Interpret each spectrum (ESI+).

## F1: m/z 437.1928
79.0541,100 <C6H7+>
194.0998,49
194.1219,5
204.8236,11
-> Ion formula probably C24H30NaO6+. This scan alone may not settle the call. RT = 13.3 min

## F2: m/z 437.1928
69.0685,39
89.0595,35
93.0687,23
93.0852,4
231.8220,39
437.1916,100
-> Ion formula probably C24H30NaO6+. This scan alone may not settle the call. RT = 13.3 min

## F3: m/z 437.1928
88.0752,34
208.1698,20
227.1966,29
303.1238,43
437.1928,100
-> Ion formula probably C24H30NaO6+. This scan alone may not settle the call. RT = 13.5 min

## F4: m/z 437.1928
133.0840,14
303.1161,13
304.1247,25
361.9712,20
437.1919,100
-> Ion formula probably C24H30NaO6+. This scan alone may not settle the call. RT = 13.5 min

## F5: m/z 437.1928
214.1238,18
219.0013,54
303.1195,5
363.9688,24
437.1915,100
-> Ion formula probably C24H30NaO6+. This scan alone may not settle the call. RT = 13.6 min

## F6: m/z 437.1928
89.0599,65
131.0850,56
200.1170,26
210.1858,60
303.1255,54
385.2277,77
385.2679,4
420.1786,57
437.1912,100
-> Ion formula probably C24H30NaO6+. This scan alone may not settle the call. RT = 13.6 min

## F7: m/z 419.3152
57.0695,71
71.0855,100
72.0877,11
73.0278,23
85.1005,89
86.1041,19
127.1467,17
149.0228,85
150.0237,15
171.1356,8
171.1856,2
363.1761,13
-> Formula candidates: C26H43O4+ (score 0.85, explains 64%). Top candidate: [M+H]+ of C26H42O4. Under C26H43O4+: fragment formulas: 149.0228 C8H5O3+, 85.1005 C6H13+, 73.0278 C3H5O2+, 71.0855 C5H11+, 57.0695 C4H9+. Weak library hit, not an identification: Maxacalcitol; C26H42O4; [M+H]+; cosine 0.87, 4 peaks. RT = 13.6 min

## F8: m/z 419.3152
57.0694,55 <C4H9+>
71.0850,94 <C5H11+>
72.0882,31
85.0994,31
93.0318,31
148.9911,13
149.0241,100 <C8H5O3+>
150.0278,9
262.0792,6
265.1036,3
376.2565,4
-> Tentatively Diisononyl phthalate, CC(C)CCCCCCOC(=O)c1ccccc1C(=O)OCCCCCCC(C)C or a related isomer (C26H42O4, [M+H]+). Likely class: Benzene and substituted derivatives. This scan alone may not settle the call. RT = 13.6 min.
Possible structures for C26H42O4 [M+H]+ (probability): 24% Diisononyl phthalate, CC(C)CCCCCCOC(=O)c1ccccc1C(=O)OCCCCCCC(C)C | 6% Octyl decyl phthalate, CCCCCCCCCCOC(=O)c1ccccc1C(=O)OCCCCCCCC | 4% Dinonyl phthalate, CCCCCCCCCOC(=O)c1ccccc1C(=O)OCCCCCCCCC | 66% something else

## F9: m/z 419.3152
57.0693,53 <C4H9+>
58.0734,30
59.9899,15
71.0847,52 <C5H11+>
85.0646,26 <C5H9O+>
93.0330,26 <C6H5O+>
121.0276,20 <C7H5O2+>
149.0222,100 <C8H5O3+>
150.0235,12
186.0570,2
-> Tentatively Diisononyl phthalate, CC(C)CCCCCCOC(=O)c1ccccc1C(=O)OCCCCCCC(C)C or a related isomer (C26H42O4, [M+H]+). Likely class: Benzene and substituted derivatives. RT = 13.7 min.
Possible structures for C26H42O4 [M+H]+ (probability): 58% Diisononyl phthalate, CC(C)CCCCCCOC(=O)c1ccccc1C(=O)OCCCCCCC(C)C | 6% CC(C)CCCCCCCOC(=O)c1ccccc1C(=O)OCCCCCC(C)C | 5% Dinonyl phthalate, CCCCCCCCCOC(=O)c1ccccc1C(=O)OCCCCCCCCC | 5% Bis(3,5,5-trimethylhexyl) phthalate, CC(CCOC(=O)c1ccccc1C(=O)OCCC(C)CC(C)(C)C)CC(C)(C)C | 4% CC(C)CCCCCCCCOC(=O)c1ccccc1C(=O)OCCCCC(C)C | 22% something else

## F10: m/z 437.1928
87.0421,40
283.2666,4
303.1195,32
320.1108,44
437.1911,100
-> Ion formula probably C24H30NaO6+. This scan alone may not settle the call. RT = 13.7 min

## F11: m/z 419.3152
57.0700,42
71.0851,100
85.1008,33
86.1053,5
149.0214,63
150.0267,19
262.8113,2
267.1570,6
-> By mass alone: 85.1008 C6H13+, 71.0851 C5H11+, 57.0700 C4H9+. Formula: undetermined. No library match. RT = 13.7 min

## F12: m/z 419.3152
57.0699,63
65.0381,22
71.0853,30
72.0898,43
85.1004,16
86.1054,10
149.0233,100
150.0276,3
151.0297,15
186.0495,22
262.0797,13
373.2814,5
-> By mass alone: 85.1004 C6H13+, 71.0853 C5H11+, 65.0381 C5H5+, 57.0699 C4H9+. Formula: undetermined. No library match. RT = 13.7 min

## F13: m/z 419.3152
57.0698,88 <C4H9+>
71.0843,15
93.0317,9
121.0277,100 <C7H5O2+>
149.0230,83 <C8H5O3+>
150.0260,92
154.0813,44
-> Tentatively Diisononyl phthalate, CC(C)CCCCCCOC(=O)c1ccccc1C(=O)OCCCCCCC(C)C or a related isomer (C26H42O4, [M+H]+). Likely class: Benzene and substituted derivatives. RT = 13.7 min.
Possible structures for C26H42O4 [M+H]+ (probability): 58% Diisononyl phthalate, CC(C)CCCCCCOC(=O)c1ccccc1C(=O)OCCCCCCC(C)C | 6% CC(C)CCCCCCCOC(=O)c1ccccc1C(=O)OCCCCCC(C)C | 5% Dinonyl phthalate, CCCCCCCCCOC(=O)c1ccccc1C(=O)OCCCCCCCCC | 5% Bis(3,5,5-trimethylhexyl) phthalate, CC(CCOC(=O)c1ccccc1C(=O)OCCC(C)CC(C)(C)C)CC(C)(C)C | 4% CC(C)CCCCCCCCOC(=O)c1ccccc1C(=O)OCCCCC(C)C | 22% something else

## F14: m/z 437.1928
69.0443,72
137.1319,12 <C10H17+>
303.1135,5
310.1198,100 <C19H18O4+•>
366.1942,21
437.1936,74 <C24H30NaO6+ precursor>
-> Ion formula probably C24H30NaO6+. This scan alone may not settle the call. RT = 13.8 min

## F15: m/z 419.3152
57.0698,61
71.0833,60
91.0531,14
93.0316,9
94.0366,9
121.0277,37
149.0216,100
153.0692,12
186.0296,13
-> Ion formula C26H43O4+; adduct and structure open. This scan alone may not settle the call. Much of the strong signal is not assigned to this ion. RT = 13.8 min

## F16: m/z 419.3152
57.0699,100 <C4H9+>
93.0320,26
94.0367,29
121.0274,88 <C7H5O2+>
149.0225,62 <C8H5O3+>
150.0267,23
221.1057,26
221.1460,2
261.0678,5
-> C26H43O4+; most likely C26H42O4 as [M+H]+. No structure assigned. Likely class: Benzene and substituted derivatives. This scan alone may not settle the call. RT = 13.8 min.
Possible structures for C26H42O4 [M+H]+ (probability): 30% Diisononyl phthalate, CC(C)CCCCCCOC(=O)c1ccccc1C(=O)OCCCCCCC(C)C | 5% Octyl decyl phthalate, CCCCCCCCCCOC(=O)c1ccccc1C(=O)OCCCCCCCC | 65% something else

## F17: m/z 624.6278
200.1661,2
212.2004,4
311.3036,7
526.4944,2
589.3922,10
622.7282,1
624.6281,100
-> Ion formula probably C40H82NO3+. This scan alone may not settle the call. RT = 13.9 min

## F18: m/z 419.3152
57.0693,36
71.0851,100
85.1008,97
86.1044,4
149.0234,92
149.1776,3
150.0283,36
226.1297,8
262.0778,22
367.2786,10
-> Formula candidates: C26H43O4+ (score 0.82, explains 63%). Top candidate: [M+H]+ of C26H42O4. Under C26H43O4+: fragments: 149.0234 C8H5O3+, 85.1008 C6H13+, 71.0851 C5H11+, 57.0693 C4H9+. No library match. RT = 13.9 min

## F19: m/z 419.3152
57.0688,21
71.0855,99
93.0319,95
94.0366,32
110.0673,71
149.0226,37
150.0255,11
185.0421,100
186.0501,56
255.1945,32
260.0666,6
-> Ion formula C26H43O4+; adduct and structure open. Much of the strong signal is not assigned to this ion. RT = 13.9 min

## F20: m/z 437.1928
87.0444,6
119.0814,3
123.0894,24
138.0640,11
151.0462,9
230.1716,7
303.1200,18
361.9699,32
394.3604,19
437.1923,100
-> Ion formula probably C24H30NaO6+. This scan alone may not settle the call. RT = 13.9 min

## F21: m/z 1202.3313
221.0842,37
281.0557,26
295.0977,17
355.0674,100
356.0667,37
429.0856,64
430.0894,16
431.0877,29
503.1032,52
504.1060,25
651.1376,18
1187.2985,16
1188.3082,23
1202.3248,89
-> Likely siloxane background ion. RT = 13.9 min

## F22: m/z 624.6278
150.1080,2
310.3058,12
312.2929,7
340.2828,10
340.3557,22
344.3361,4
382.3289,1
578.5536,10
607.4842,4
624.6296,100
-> Ion formula probably C40H82NO3+. RT = 14.0 min

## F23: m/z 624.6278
59.0609,5
71.0684,18
83.0855,7 <C6H11+>
102.0907,18 <C5H12NO+>
107.0760,3
124.0780,8
255.0947,5
300.2405,7
311.2932,100 <C20H39O2+>
312.2956,33
340.3577,65 <C22H46NO+>
341.3580,41
347.7718,3
624.6262,31 <C40H82NO3+ precursor>
-> Ion formula C40H82NO3+; adduct and structure open. Likely class: Fatty Acyls. This scan alone may not settle the call. RT = 14.0 min.
Possible structures for C40H81NO3 [M+H]+ (probability): 21% 2-[2-hydroxyethyl(octadecyl)amino]ethyl octadecanoate, CCCCCCCCCCCCCCCCCCN(CCO)CCOC(=O)CCCCCCCCCCCCCCCCC | 79% something else

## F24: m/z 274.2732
57.0695,43 <C4H9+>
68.0491,31 <C4H6N+>
85.1007,26 <C6H13+ (loss of C10H23NO2)>
87.0905,14
89.0354,33
106.0851,12
149.0979,9
191.1260,17
212.2361,12 <C14H30N+ (loss of C2H6O2)>
219.1115,11
236.1500,12
256.1555,14
256.2625,28 <C16H34NO+ (loss of H2O)>
274.2745,100 <C16H36NO2+ precursor>
-> C16H36NO2+; most likely C16H35NO2 as [M+H]+. No structure assigned. RT = 14.0 min.
Possible structures (probability): 33% Lauryldiethanolamine, CCCCCCCCCCCCN(CCO)CCO as [M+H]+ | 3% Dodecyl isobutyrate, CCCCCCCCCCCCOC(=O)C(C)C as [M+NH4]+ | 64% something else

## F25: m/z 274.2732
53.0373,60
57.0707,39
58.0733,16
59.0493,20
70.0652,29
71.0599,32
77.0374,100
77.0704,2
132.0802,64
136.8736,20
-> Ion formula probably C16H36NO2+. This scan alone may not settle the call. RT = 14.0 min

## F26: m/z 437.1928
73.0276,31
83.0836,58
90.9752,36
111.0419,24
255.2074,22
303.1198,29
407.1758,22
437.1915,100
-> Ion formula probably C24H30NaO6+. This scan alone may not settle the call. RT = 14.0 min

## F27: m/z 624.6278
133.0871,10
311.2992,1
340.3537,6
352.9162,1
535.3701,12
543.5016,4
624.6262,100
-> Ion formula probably C40H82NO3+. This scan alone may not settle the call. RT = 14.0 min

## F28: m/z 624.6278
55.0543,9 <C4H7+>
57.0713,4
77.0395,15
88.0753,16 <C4H10NO+>
112.0451,6
311.2939,98 <C20H39O2+>
312.2950,32
328.1577,15
340.3559,100 <C22H46NO+>
341.3602,15
358.3637,17
535.5991,6
606.4819,8
624.6295,23 <C40H82NO3+ precursor>
-> Ion formula C40H82NO3+; adduct and structure open. This scan alone may not settle the call. RT = 14.0 min.
Possible structures for C40H81NO3 [M+H]+ (probability): 21% 2-[2-hydroxyethyl(octadecyl)amino]ethyl octadecanoate, CCCCCCCCCCCCCCCCCCN(CCO)CCOC(=O)CCCCCCCCCCCCCCCCC | 79% something else

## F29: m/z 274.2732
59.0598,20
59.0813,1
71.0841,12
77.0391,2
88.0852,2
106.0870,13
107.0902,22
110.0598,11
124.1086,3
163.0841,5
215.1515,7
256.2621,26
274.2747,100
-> Ion formula C16H36NO2+; adduct and structure open. RT = 14.0 min

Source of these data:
Organism or sample type: Tunicata
MS platform: 6545 Q-TOF LC/MS
Preparation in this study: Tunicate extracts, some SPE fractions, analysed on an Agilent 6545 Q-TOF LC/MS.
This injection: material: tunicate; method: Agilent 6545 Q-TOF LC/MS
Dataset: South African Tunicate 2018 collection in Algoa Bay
